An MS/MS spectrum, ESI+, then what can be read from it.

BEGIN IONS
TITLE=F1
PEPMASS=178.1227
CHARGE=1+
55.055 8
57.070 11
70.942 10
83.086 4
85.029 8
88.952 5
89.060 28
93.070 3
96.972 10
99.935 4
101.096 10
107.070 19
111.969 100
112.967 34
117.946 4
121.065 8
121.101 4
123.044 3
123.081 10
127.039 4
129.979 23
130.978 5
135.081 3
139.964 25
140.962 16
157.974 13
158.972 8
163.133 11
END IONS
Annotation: Best ion formula, uncertain: C11H16NO+. This scan alone may not settle the call. Some main peaks are unassigned, so the spectrum may be mixed. Observed at 2.7 min.

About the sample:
Instrument: Q Exactive
Study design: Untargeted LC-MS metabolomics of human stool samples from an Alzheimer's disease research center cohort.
Run type: blank
Study: U19 Stanford ADRC Samples
Keywords: metabolomics, stool samples
